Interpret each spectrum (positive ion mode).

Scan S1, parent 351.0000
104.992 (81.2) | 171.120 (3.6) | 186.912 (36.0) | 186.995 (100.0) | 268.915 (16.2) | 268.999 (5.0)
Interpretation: Likely salt cluster ion: C8H12O8Na5+. Retention time: 2.7 min.

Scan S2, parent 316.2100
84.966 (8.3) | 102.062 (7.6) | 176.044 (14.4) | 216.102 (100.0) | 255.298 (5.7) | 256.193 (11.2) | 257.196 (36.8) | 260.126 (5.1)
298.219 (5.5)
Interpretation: Ion formula probably C16H30NO5+. A better scan would help confirm this. Some main peaks are unassigned, so the spectrum may be mixed. Retention time: 3.2 min.

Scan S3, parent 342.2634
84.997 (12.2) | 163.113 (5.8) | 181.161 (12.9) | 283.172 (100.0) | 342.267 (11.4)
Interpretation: Ion formula probably C19H36NO4+. A better scan would help confirm this. Some main peaks are unassigned, so the spectrum may be mixed. Retention time: 3.8 min.

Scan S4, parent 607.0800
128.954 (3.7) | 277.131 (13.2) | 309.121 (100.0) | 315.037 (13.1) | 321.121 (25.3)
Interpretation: Ranked ion formulas (unconfirmed): C21H24N2O17P+ (score 0.11, explains 92%). Retention time: 2.7 min.

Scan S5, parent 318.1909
99.044 (5.3) C5H7O2+ | 113.060 (100.0) C6H9O2+ | 157.159 (3.9) | 174.164 (3.2) | 225.113 (24.6) C12H17O4+ (loss of C3H11NO2) | 233.890 (3.3) | 279.698 (3.8) | 308.368 (3.3)
Interpretation: Ion C15H28NO6+, likely [M+NH4]+ of C15H24O6; structure open. A better scan would help confirm this. Retention time: 3.6 min.

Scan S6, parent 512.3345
104.107 (34.7) C5H14NO+ | 184.073 (100.0) C5H15NO4P+ | 494.325 (10.0) C24H49NO7P+ (loss of H2O) | 512.335 (35.9) precursor
Interpretation: A weak lead: LPC 16:0;O, C24H50NO8P, [M+H]+. Retention time: 3.6 min.

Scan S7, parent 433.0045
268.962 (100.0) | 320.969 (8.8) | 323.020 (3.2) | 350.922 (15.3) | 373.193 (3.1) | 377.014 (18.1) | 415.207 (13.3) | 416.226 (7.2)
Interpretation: Likely salt cluster ion: C10H15O10Na6+. A better scan would help confirm this. Retention time: 2.8 min.

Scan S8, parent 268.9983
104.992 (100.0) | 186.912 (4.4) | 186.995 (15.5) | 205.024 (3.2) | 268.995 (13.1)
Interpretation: Likely salt cluster ion: C6H9O6Na4+. A better scan would help confirm this. Retention time: 2.7 min.

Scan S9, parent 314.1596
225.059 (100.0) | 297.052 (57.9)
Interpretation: Composition C15H24NO6+; not identified further. A better scan would help confirm this. Some main peaks are unassigned, so the spectrum may be mixed. Retention time: 3.6 min.

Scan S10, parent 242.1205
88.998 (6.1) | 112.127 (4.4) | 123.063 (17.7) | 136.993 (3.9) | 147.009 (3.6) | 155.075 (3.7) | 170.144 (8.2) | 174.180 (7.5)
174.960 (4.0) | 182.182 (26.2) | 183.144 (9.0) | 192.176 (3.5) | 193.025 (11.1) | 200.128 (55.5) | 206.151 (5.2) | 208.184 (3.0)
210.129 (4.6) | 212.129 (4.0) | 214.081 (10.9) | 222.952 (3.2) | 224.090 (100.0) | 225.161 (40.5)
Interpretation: Ion formula probably C12H20NO2S+. A better scan would help confirm this. Some main peaks are unassigned, so the spectrum may be mixed. Retention time: 3.3 min.

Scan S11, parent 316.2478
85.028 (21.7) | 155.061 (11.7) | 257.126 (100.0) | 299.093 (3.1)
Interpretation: Ion formula probably C17H34NO4+. Some main peaks are unassigned, so the spectrum may be mixed. Retention time: 3.5 min.

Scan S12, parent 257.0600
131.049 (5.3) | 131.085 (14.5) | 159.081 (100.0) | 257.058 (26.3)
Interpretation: Ranked ion formulas (unconfirmed): C12H15Cl2N2+ (score 0.86, explains 86%); C13H14NaO2S+ (score 0.08, explains 86%). If right, neutral C12H14Cl2N2, [M+H]+. Retention time: 3.0 min.

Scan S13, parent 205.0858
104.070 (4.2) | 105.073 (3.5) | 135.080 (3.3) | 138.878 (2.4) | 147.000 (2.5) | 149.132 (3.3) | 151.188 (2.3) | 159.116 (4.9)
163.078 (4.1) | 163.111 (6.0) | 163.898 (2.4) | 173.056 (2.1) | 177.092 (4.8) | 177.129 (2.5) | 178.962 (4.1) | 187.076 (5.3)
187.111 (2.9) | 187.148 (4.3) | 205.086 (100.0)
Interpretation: Composition C12H13O3+; not identified further. A better scan would help confirm this. Retention time: 3.2 min.

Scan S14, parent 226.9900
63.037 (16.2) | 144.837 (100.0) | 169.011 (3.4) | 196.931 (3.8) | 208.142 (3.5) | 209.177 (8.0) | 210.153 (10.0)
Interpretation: Reads as inorganic or metal-containing ion. A better scan would help confirm this. Retention time: 2.7 min.

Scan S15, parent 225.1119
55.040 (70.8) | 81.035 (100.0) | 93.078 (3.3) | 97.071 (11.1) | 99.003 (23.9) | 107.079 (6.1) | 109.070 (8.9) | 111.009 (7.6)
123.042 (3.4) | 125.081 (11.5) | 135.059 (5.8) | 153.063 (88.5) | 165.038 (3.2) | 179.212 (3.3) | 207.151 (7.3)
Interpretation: Composition C12H17O4+; not identified further. A better scan would help confirm this. Some main peaks are unassigned, so the spectrum may be mixed. Retention time: 3.7 min.

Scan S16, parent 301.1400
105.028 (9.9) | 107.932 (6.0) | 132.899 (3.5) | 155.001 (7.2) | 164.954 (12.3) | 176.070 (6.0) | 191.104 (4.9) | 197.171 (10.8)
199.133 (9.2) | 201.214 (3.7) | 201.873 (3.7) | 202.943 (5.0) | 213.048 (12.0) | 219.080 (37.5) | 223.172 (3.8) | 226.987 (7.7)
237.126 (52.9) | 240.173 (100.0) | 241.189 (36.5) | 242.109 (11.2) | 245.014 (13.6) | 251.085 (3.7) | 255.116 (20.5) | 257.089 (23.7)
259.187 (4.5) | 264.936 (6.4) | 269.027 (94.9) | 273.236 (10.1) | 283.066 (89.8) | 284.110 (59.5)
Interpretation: Ion formula probably C16H22NaO4+. This ion alone may not settle the call. Retention time: 2.8 min.

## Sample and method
Organism or sample type: Homo sapiens
Acquired on: LTQ Velos ETD
Method: LC-MS/MS lipidomics, positive mode
Material: blood plasma
Clinical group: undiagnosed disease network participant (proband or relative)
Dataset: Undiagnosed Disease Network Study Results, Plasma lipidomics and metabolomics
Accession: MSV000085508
